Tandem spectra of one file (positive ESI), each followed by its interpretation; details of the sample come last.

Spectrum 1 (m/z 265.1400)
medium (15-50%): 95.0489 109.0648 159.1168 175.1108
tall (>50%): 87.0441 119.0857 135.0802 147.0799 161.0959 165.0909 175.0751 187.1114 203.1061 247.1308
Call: Neutral losses: H2O to 247.1308. Fragments with one fitting formula: 87.0441 C4H7O2+. tR 1.5 min.

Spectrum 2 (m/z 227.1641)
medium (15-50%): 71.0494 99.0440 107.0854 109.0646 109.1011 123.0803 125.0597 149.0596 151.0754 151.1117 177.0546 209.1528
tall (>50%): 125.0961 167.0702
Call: Neutral losses: H2O to 209.1528. Fragments with one fitting formula: 109.1011 C8H13+, 107.0854 C8H11+, 71.0494 C4H7O+. tR 1.5 min.

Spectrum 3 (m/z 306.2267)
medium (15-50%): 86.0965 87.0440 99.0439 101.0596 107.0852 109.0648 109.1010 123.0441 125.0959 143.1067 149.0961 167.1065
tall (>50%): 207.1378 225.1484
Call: Best ion formula, uncertain: C15H32NO5+. This spectrum alone may not be enough to confirm it. (p = 0.55). tR 1.5 min.
Peak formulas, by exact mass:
  225.1484 = C13H21O3+ (loss of C2H11NO2)
  207.1378 = C13H19O2+ (loss of C2H13NO3)
  167.1065 = C10H15O2+ (loss of C5H17NO3)
  149.0961 = C10H13O+ (loss of C5H19NO4)
  143.1067 = C8H15O2+ (loss of C7H17NO3)
  125.0959 = C8H13O+ (loss of C7H19NO4)
  123.0441 = C7H7O2+ (loss of C8H25NO3)
  109.1010 = C8H13+ (loss of C7H19NO5)
  109.0648 = C7H9O+ (loss of C8H23NO4)
  107.0852 = C8H11+ (loss of C7H21NO5)
  101.0596 = C5H9O2+
  99.0439 = C5H7O2+
  87.0440 = C4H7O2+

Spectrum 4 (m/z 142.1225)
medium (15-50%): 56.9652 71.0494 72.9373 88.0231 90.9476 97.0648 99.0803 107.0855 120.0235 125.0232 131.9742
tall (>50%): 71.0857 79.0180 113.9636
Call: The ion is C8H16NO+. Possibly formed in the source. Much of the strong signal is not assigned to this ion. tR 1.5 min.

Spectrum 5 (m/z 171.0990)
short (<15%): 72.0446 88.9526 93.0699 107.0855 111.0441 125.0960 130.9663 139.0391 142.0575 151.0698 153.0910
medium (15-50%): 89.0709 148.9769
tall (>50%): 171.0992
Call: The ion is C7H16NaO3+. This ion alone may not settle the call. tR 1.5 min.

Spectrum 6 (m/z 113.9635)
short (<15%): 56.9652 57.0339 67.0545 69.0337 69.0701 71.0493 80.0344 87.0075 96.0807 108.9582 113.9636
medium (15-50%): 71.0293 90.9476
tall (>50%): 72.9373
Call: Reads as iron adduct ion (FeC2H4NO+). (p = 0.97). tR 1.5 min.

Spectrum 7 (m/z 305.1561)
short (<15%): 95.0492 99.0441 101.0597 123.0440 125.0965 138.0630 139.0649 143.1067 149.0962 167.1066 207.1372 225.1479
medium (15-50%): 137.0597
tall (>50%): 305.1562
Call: The ion is C12H26NaO7+. This ion alone may not settle the call. tR 1.5 min.

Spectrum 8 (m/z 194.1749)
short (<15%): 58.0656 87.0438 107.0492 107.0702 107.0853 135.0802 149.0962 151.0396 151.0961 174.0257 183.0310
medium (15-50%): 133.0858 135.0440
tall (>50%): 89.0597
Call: Best ion formula, uncertain: C9H24NO3+. This spectrum alone may not be enough to confirm it. (p = 0.55). tR 1.5 min.
Peak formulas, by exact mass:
  107.0702 = C4H11O3+ (loss of C5H13N)
  89.0597 = C4H9O2+ (loss of C5H15NO)
  87.0438 = C4H7O2+ (loss of C5H17NO)

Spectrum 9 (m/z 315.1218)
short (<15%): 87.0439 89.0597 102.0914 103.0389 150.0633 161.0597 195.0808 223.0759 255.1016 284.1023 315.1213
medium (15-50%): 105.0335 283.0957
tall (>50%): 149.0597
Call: Ion C18H19O5+, likely [M+H]+ of C18H18O5; structure open. (p = 0.72). tR 1.5 min.
Possible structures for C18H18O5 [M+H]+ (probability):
  Diethylene glycol dibenzoate, O=C(OCCOCCOC(=O)c1ccccc1)c1ccccc1: 20%
  COc1ccc2c(c1)OC1c3cc(OC)c(OC)cc3OCC21: 8%
  COc1ccc2c(c1)OCC1c3cc(OC)c(OC)cc3OC21: 3%
  other: 69%
Peak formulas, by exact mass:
  315.1213 = C18H19O5+ (precursor)
  283.0957 = C17H15O4+ (loss of CH4O)
  255.1016 = C16H15O3+ (loss of C2H4O2)
  223.0759 = C15H11O2+ (loss of C3H8O3)
  195.0808 = C14H11O+ (loss of C4H8O4)
  161.0597 = C10H9O2+ (loss of C8H10O3)
  149.0597 = C9H9O2+ (loss of C9H10O3)
  105.0335 = C7H5O+
  103.0389 = C4H7O3+
  87.0439 = C4H7O2+

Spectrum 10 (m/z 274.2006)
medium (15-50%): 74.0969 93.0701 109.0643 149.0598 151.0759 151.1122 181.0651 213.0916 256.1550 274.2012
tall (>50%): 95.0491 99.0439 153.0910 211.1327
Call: Best ion formula, uncertain: C14H28NO4+. (p = 0.57). tR 1.6 min.
Peak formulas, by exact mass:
  274.2012 = C14H28NO4+ (precursor)
  211.1327 = C12H19O3+ (loss of C2H9NO)
  149.0598 = C9H9O2+ (loss of C5H19NO2)
  109.0643 = C7H9O+ (loss of C7H19NO3)
  99.0439 = C5H7O2+ (loss of C9H21NO2)
  95.0491 = C6H7O+ (loss of C8H21NO3)
  93.0701 = C7H9+ (loss of C7H19NO4)
  74.0969 = C4H12N+

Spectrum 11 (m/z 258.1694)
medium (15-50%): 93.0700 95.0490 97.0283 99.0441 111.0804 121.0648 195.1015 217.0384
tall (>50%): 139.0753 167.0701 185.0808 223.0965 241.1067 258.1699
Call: Best ion formula, uncertain: C13H24NO4+. (p = 0.63). tR 1.6 min.
Peak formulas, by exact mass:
  258.1699 = C13H24NO4+ (precursor)
  195.1015 = C11H15O3+ (loss of C2H9NO)
  185.0808 = C9H13O4+ (loss of C4H11N)
  139.0753 = C8H11O2+ (loss of C5H13NO2)
  121.0648 = C8H9O+ (loss of C5H15NO3)
  111.0804 = C7H11O+ (loss of C6H13NO3)
  99.0441 = C5H7O2+ (loss of C8H17NO2)
  97.0283 = C5H5O2+ (loss of C8H19NO2)
  95.0490 = C6H7O+ (loss of C7H17NO3)
  93.0700 = C7H9+ (loss of C6H15NO4)

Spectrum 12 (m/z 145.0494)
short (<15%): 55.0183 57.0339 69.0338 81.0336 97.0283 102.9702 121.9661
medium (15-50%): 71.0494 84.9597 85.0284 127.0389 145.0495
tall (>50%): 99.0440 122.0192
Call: Best ion formula, uncertain: C6H9O4+. (p = 0.88). tR 1.6 min.
Peak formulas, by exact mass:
  145.0495 = C6H9O4+ (precursor)
  127.0389 = C6H7O3+ (loss of H2O)
  99.0440 = C5H7O2+ (loss of CH2O2)
  97.0283 = C5H5O2+ (loss of CH4O2)
  85.0284 = C4H5O2+ (loss of C2H4O2)
  81.0336 = C5H5O+ (loss of CH2O2 + H2O)
  71.0494 = C4H7O+ (loss of C2H2O3)
  69.0338 = C4H5O+ (loss of C2H4O3)
  57.0339 = C3H5O+ (loss of C3H4O3)
  55.0183 = C3H3O+ (loss of C3H6O3)

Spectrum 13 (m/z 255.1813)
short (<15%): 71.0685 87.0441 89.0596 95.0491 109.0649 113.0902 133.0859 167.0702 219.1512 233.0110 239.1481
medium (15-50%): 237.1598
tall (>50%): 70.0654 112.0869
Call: Best ion formula, uncertain: C12H23N4O2+. (p = 0.64). tR 1.6 min.
Peak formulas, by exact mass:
  112.0869 = C5H10N3+ (loss of C7H13NO2)
  87.0441 = C4H7O2+ (loss of C8H16N4)
  70.0654 = C4H8N+ (loss of C8H15N3O2)

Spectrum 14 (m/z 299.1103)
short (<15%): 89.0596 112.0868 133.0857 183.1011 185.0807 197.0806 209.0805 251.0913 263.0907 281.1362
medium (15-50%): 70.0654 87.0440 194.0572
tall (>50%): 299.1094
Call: Neutral losses: 2 H2O to 263.0907. Fragments with one fitting formula: 89.0596 C4H9O2+, 87.0440 C4H7O2+, 70.0654 C4H8N+. tR 1.6 min.

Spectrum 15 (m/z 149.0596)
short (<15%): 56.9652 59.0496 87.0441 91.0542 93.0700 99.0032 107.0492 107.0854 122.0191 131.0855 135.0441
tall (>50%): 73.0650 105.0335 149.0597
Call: Ion C9H9O2+, likely [M+H]+ of C9H8O2; structure open. tR 1.6 min.

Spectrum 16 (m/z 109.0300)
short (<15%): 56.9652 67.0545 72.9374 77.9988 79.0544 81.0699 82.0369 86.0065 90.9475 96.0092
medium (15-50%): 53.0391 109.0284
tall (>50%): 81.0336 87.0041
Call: Ion C6H5O2+, likely [M+H]+ of C6H4O2; structure open. (p = 0.80). tR 1.6 min.
Possible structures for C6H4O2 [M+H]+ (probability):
  1,4-benzoquinone, O=C1C=CC(=O)C=C1: 30%
  1,2-Benzoquinone, O=C1C=CC=CC1=O: 7%
  7-oxabicyclo[2.2.1]hepta-3,5-dien-2-one, O=C1C=C2C=CC1O2: 4%
  other: 59%
Peak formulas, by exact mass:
  109.0284 = C6H5O2+ (precursor)
  81.0336 = C5H5O+ (loss of CO)
  53.0391 = C4H5+ (loss of C2O2)

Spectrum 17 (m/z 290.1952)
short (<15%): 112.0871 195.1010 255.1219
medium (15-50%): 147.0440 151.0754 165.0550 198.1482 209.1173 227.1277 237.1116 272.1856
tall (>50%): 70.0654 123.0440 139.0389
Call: Best ion formula, uncertain: C14H28NO5+. A better scan would help confirm this. (p = 0.84). tR 1.6 min.
Peak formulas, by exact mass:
  272.1856 = C14H26NO4+ (loss of H2O)
  227.1277 = C12H19O4+ (loss of C2H9NO)
  209.1173 = C12H17O3+ (loss of C2H11NO2)
  198.1482 = C11H20NO2+ (loss of C3H8O3)
  195.1010 = C11H15O3+ (loss of C3H13NO2)
  151.0754 = C9H11O2+ (loss of C5H17NO3)
  147.0440 = C9H7O2+ (loss of C5H21NO3)
  139.0389 = C7H7O3+ (loss of C7H21NO2)
  123.0440 = C7H7O2+ (loss of C7H21NO3)

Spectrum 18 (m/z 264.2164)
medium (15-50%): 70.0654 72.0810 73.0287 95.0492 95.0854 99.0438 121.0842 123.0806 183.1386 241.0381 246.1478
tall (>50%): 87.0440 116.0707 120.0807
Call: Best ion formula, uncertain: C13H30NO4+. A better scan would help confirm this. (p = 0.72). tR 1.6 min.
Peak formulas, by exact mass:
  183.1386 = C11H19O2+ (loss of C2H11NO2)
  123.0806 = C8H11O+ (loss of C5H19NO3)
  99.0438 = C5H7O2+ (loss of C8H23NO2)
  95.0854 = C7H11+ (loss of C6H19NO4)
  95.0492 = C6H7O+ (loss of C7H23NO3)
  87.0440 = C4H7O2+ (loss of C9H23NO2)
  73.0287 = C3H5O2+ (loss of C10H25NO2)

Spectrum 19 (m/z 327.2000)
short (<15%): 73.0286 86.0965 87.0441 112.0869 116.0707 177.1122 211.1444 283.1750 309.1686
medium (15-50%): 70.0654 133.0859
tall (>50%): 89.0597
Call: Fragments with one fitting formula: 89.0597 C4H9O2+, 87.0441 C4H7O2+, 73.0286 C3H5O2+, 70.0654 C4H8N+. tR 1.6 min.

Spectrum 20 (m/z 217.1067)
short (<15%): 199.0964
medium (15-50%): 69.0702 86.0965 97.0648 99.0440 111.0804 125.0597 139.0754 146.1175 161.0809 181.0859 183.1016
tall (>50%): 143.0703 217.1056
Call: Neutral losses: H2O to 199.0964, 2 H2O to 181.0859. Fragments with one fitting formula: 86.0965 C5H12N+, 69.0702 C5H9+. tR 1.6 min.

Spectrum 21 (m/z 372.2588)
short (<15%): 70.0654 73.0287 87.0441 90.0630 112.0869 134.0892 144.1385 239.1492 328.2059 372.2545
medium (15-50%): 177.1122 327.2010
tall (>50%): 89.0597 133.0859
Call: Ion C16H38NO8+, likely [M+NH4]+ of C16H34O8; structure open. Likely class: Organooxygen compounds. (p = 0.86). tR 1.7 min.
Possible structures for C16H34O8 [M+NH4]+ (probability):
  CCOCCOCCOCCOCCOCCOCCOCCO: 30%
  CCC(O)COCCOCCOCCOCCOCCOCCO: 5%
  other: 65%
Peak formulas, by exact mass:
  327.2010 = C14H31O8+ (loss of C2H7N)
  177.1122 = C8H17O4+ (loss of C8H21NO4)
  133.0859 = C6H13O3+
  89.0597 = C4H9O2+
  73.0287 = C3H5O2+

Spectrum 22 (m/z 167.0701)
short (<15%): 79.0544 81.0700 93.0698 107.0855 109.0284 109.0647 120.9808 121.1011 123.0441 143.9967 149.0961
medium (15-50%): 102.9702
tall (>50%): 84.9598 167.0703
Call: Ion C9H11O3+, likely [M+H]+ of C9H10O3; structure open. Much of the strong signal is not assigned to this ion. tR 1.7 min.

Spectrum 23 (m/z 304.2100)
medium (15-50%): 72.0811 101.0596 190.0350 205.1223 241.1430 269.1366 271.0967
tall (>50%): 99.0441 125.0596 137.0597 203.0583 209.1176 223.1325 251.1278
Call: Fragments with one fitting formula: 72.0811 C4H10N+. tR 1.7 min.

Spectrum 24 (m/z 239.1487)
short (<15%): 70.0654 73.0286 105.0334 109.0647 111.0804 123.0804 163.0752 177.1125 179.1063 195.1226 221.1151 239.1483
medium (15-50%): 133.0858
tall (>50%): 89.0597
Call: Likely pentaethylene glycol, OCCOCCOCCOCCOCCO (C10H22O6, [M+H]+). Likely class: Organooxygen compounds. (p = 0.74). tR 1.7 min.
Possible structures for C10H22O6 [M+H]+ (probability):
  pentaethylene glycol, OCCOCCOCCOCCOCCO: 74%
  other: 26%
Peak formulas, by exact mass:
  239.1483 = C10H23O6+ (precursor)
  195.1226 = C8H19O5+ (loss of C2H4O)
  177.1125 = C8H17O4+ (piece *CCOCCOCCOCCO)
  133.0858 = C6H13O3+ (piece *CCOCCOCCO)
  123.0804 = C8H11O+ (loss of C2H12O5)
  111.0804 = C7H11O+ (loss of C3H12O5)
  109.0647 = C7H9O+ (loss of C3H14O5)
  105.0334 = C7H5O+ (loss of C3H18O5)
  89.0597 = C4H9O2+ (piece *CCOCCO)
  73.0286 = C3H5O2+ (loss of C7H18O4)

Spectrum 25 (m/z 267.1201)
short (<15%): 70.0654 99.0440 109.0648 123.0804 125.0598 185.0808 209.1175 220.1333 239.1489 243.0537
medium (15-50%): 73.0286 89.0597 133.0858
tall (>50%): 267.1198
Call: Fragments with one fitting formula: 89.0597 C4H9O2+, 73.0286 C3H5O2+, 70.0654 C4H8N+. tR 1.7 min.

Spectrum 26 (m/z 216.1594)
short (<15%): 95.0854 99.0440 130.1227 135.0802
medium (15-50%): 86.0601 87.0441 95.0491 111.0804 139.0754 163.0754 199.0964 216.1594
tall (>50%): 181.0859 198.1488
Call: Ion C11H22NO3+, likely [M+H]+ of C11H21NO3; structure open. (p = 0.92). tR 1.7 min.
Peak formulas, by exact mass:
  216.1594 = C11H22NO3+ (precursor)
  198.1488 = C11H20NO2+ (loss of H2O)
  139.0754 = C8H11O2+ (loss of C3H11NO)
  135.0802 = C9H11O+ (loss of C2H11NO2)
  130.1227 = C7H16NO+ (loss of C4H6O2)
  111.0804 = C7H11O+ (loss of C4H11NO2)
  99.0440 = C5H7O2+ (loss of C6H15NO)
  95.0854 = C7H11+ (loss of C4H11NO3)
  95.0491 = C6H7O+ (loss of C5H15NO2)
  87.0441 = C4H7O2+ (loss of C7H15NO)
  86.0601 = C4H8NO+ (loss of C7H14O2)

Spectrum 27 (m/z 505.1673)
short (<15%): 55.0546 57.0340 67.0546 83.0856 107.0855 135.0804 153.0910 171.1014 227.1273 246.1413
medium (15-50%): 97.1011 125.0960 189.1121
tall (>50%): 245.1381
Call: A weak lead: LPI 9:1;O2, C18H33O14P, [M+H]+. (p = 0.66). tR 1.7 min.
Peak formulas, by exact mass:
  245.1381 = C12H21O5+
  189.1121 = C9H17O4+
  171.1014 = C9H15O3+
  153.0910 = C9H13O2+
  135.0804 = C9H11O+
  125.0960 = C8H13O+
  107.0855 = C8H11+
  97.1011 = C7H13+
  83.0856 = C6H11+
  67.0546 = C5H7+
  55.0546 = C4H7+

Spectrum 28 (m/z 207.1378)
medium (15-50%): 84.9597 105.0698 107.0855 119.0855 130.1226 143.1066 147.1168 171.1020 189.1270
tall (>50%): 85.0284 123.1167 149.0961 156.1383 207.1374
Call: Ion C13H19O2+, likely [M+H]+ of C13H18O2; structure open. (p = 0.84). tR 1.7 min.
Peak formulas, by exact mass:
  207.1374 = C13H19O2+ (precursor)
  189.1270 = C13H17O+ (loss of H2O)
  149.0961 = C10H13O+ (loss of C3H6O)
  147.1168 = C11H15+ (loss of C2H4O2)
  143.1066 = C8H15O2+ (loss of C5H4)
  123.1167 = C9H15+ (loss of C4H4O2)
  119.0855 = C9H11+ (loss of C4H8O2)
  107.0855 = C8H11+ (loss of C5H8O2)
  105.0698 = C8H9+ (loss of C5H10O2)
  85.0284 = C4H5O2+ (loss of C9H14)

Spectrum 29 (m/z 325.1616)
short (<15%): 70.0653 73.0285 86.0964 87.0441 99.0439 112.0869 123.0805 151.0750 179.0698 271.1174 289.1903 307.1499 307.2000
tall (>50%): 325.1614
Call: Fragments with one fitting formula: 87.0441 C4H7O2+, 86.0964 C5H12N+, 73.0285 C3H5O2+, 70.0653 C4H8N+. tR 1.7 min.

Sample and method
Source given for the study: environmental samples
Instrument: Q Exactive
Preparation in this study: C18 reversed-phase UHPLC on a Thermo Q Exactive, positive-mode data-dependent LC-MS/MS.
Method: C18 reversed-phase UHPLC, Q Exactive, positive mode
Title: EMP 500 Metabolomics
MassIVE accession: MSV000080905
